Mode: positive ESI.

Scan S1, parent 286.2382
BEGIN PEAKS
m/z=269.2119, I=100 "C16H29O3+"
m/z=251.2006, I=78 "C16H27O2+"
m/z=286.2377, I=63 "C16H32NO3+ (precursor)"
m/z=205.1988, I=20
m/z=223.2116, I=19
m/z=269.1733, I=18
m/z=81.0695, I=16 "C6H9+"
m/z=245.0690, I=14
m/z=269.2437, I=12
m/z=215.1805, I=10 "C16H23+"
m/z=57.0743, I=10
m/z=149.0959, I=8 "C10H13O+"
m/z=184.1415, I=7
m/z=149.1328, I=7 "C11H17+"
m/z=226.1172, I=7
m/z=269.1263, I=6
m/z=93.0725, I=6
m/z=67.0582, I=5
m/z=205.1598, I=5 "C14H21O+"
m/z=100.1148, I=5
m/z=166.0058, I=5
m/z=163.1553, I=5
END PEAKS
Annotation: Tentative composition C16H32NO3+. Retention time: 3.4 min.

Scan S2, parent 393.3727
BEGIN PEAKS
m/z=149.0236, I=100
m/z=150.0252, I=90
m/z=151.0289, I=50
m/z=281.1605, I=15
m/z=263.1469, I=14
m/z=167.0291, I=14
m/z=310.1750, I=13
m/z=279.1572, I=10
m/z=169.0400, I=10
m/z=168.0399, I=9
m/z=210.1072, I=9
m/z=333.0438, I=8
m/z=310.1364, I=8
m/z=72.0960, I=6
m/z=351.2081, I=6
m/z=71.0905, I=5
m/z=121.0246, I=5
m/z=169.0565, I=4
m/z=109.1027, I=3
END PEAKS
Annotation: Tentative composition C26H49O2+. Another ion of the same compound would help confirm this. Some main peaks are unassigned, so the spectrum may be mixed. Retention time: 4.5 min.

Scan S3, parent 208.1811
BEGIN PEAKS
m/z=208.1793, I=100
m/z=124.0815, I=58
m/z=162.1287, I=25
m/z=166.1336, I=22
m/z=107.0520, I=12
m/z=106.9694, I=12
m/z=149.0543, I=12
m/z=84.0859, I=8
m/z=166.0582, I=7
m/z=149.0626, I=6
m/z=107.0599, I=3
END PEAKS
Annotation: Precursor loses C3H6 to 166.1336. By mass alone: 166.1336 C9H16N3+, 162.1287 C11H16N+, 107.0599 C6H7N2+. Formula: undetermined. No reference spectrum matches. Retention time: 5.2 min.

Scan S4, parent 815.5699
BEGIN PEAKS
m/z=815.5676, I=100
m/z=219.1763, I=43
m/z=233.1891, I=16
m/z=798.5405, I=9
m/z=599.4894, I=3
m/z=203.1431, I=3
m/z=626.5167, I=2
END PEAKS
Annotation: Tentative composition C49H75N4O6+. Retention time: 5.4 min.

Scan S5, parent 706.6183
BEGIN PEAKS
m/z=345.3013, I=100 "C20H41O4+"
m/z=327.2886, I=67 "C20H39O3+"
m/z=362.3235, I=47
m/z=184.0757, I=19
m/z=602.2958, I=11
m/z=253.2475, I=5
END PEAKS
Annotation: Tentatively the lipid MG 17:0 (C20H40O4, [2M+NH4]+). Another ion of the same compound would help confirm this. Retention time: 3.2 min.

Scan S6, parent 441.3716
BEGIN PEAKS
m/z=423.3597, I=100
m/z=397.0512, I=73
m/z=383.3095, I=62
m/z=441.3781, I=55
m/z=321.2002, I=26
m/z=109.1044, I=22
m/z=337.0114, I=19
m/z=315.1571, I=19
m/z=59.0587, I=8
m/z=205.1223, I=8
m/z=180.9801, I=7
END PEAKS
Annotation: Tentative composition C30H49O2+. Retention time: 4.3 min.

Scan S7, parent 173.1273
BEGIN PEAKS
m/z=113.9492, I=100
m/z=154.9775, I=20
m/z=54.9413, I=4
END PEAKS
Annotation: Tentative composition C8H17N2O2+. Some main peaks are unassigned, so the spectrum may be mixed. Retention time: 3.5 min.

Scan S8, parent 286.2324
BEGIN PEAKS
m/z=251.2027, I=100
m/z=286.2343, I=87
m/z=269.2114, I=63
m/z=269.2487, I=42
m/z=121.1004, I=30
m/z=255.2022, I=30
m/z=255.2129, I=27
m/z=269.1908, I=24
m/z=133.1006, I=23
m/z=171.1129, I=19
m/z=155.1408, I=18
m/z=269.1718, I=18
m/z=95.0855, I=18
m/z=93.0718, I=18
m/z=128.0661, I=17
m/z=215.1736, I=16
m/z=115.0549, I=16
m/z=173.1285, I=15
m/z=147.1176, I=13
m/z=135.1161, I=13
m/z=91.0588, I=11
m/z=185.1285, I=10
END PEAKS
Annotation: By mass alone: 95.0855 C7H11+. Formula: undetermined. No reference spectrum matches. Retention time: 2.5 min.

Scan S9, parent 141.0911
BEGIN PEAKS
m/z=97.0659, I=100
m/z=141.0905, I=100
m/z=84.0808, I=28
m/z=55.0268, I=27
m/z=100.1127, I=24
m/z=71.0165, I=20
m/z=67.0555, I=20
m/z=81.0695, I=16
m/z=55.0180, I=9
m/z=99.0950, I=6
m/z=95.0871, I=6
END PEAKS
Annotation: Precursor loses C2H4O2 to 81.0695. By mass alone: 97.0659 C6H9O+, 84.0808 C5H10N+, 81.0695 C6H9+, 55.0180 C3H3O+. Formula: undetermined. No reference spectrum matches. Retention time: 5.1 min.

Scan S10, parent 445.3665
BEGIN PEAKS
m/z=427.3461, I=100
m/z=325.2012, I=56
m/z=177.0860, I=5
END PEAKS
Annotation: Tentative composition C29H49O3+. Another ion of the same compound would help confirm this. Retention time: 2.5 min.

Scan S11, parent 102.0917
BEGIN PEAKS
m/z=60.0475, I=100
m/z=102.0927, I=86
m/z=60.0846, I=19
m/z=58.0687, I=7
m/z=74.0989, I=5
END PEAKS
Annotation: Tentative composition C5H12NO+. Retention time: 3.9 min.

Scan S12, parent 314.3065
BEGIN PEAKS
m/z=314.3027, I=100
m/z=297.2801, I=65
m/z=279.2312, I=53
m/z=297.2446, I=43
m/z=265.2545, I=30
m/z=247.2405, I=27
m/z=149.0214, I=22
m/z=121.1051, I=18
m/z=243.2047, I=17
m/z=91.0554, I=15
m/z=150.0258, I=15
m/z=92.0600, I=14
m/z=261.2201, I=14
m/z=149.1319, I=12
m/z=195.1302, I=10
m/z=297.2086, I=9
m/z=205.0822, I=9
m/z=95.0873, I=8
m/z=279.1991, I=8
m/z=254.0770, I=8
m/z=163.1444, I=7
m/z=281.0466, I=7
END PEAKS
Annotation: Precursor loses NH3 to 297.2801. Formula: undetermined. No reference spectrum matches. Retention time: 4.8 min.

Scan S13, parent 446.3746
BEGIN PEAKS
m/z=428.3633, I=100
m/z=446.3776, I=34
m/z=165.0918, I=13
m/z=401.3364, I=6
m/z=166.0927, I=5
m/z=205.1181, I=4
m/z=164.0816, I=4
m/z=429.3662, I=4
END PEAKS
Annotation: Precursor loses H2O to 428.3633. Ranked ion formulas (unconfirmed): C27H48N3O2+ (score 0.83, explains 58%). If right, neutral C27H47N3O2, [M+H]+. If C27H48N3O2+: main product ions: 428.3633 C27H46N3O+, 165.0918 C10H13O2+. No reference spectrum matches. Retention time: 3.6 min.

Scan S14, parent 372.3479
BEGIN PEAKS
m/z=337.3089, I=100 "C22H41O2+"
m/z=355.3195, I=66 "C22H43O3+"
m/z=355.1150, I=33
m/z=337.3268, I=22
m/z=355.1009, I=7
END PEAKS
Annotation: Likely formula C22H42O3 ([M+NH4]+, ion C22H46NO3+). Retention time: 4.6 min.

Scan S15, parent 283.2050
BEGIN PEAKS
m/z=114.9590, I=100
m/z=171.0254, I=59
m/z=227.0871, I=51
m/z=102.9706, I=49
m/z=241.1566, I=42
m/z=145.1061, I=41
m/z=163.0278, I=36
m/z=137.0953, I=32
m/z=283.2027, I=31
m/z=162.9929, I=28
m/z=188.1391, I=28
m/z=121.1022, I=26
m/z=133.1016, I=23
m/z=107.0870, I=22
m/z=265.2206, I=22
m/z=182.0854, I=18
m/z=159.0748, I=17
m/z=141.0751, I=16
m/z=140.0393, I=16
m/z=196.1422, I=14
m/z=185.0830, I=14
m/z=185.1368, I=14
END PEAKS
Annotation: Tentative composition C20H27O+. Some main peaks are unassigned, so the spectrum may be mixed. Retention time: 4.2 min.

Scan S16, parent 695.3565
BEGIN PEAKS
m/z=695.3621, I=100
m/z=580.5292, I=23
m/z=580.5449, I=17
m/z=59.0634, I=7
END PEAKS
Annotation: Tentative composition C35H57N2O8P2+. Another ion of the same compound would help confirm this. Retention time: 3.4 min.

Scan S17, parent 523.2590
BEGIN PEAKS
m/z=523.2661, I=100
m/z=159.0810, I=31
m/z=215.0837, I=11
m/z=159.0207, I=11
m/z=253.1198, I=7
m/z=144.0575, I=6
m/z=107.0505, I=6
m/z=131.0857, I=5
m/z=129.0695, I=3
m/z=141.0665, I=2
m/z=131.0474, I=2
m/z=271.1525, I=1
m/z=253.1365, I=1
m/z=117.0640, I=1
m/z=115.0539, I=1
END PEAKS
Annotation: By mass alone: 131.0857 C10H11+, 129.0695 C10H9+. Formula: undetermined. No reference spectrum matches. Retention time: 5.2 min.

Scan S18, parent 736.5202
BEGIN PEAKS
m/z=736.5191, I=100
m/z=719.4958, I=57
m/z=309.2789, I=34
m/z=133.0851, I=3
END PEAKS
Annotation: Precursor loses NH3 to 719.4958. Ranked ion formulas (unconfirmed): C44H70N3O6+ (score 0.11, explains 88%). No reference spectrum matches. Retention time: 3.0 min.

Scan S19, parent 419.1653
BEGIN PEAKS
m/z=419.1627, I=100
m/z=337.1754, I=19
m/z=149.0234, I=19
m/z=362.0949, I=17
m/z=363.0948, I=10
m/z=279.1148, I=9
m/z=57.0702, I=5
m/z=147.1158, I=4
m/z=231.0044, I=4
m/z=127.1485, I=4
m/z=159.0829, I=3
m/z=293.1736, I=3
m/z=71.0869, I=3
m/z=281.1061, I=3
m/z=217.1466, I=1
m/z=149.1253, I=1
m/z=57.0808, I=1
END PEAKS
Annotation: By mass alone: 127.1485 C9H19+, 57.0702 C4H9+. Formula: undetermined. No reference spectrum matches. Retention time: 4.5 min.

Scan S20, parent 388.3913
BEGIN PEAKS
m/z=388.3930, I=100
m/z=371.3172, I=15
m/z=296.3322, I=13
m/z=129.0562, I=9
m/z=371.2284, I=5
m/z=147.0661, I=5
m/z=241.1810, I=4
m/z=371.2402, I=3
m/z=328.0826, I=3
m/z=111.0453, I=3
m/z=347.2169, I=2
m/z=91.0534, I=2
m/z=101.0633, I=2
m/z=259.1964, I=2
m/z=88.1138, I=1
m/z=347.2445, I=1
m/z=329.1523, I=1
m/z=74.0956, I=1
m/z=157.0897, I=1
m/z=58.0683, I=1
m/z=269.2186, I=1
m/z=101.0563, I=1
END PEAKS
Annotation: Composition C27H50N+; not identified further. Retention time: 2.8 min.

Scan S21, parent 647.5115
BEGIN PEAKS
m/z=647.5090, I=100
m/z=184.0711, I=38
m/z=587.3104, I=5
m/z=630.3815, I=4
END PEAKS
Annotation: Composition C35H72N2O6P+; not identified further. This scan alone may not settle the call. Retention time: 4.3 min.

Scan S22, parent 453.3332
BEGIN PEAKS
m/z=453.3354, I=100 "C28H46NaO3+ (precursor)"
m/z=187.0362, I=17 "C9H8NaO3+"
m/z=435.3869, I=3
m/z=435.2833, I=1
END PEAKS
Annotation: Tentative composition C28H46NaO3+. Another ion of the same compound would help confirm this. Retention time: 5.3 min.

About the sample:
Sample origin: Homo sapiens
This injection: time: 7 days; method: positive ion mode; material: white adipose tissue; dose: 1 uM
Study: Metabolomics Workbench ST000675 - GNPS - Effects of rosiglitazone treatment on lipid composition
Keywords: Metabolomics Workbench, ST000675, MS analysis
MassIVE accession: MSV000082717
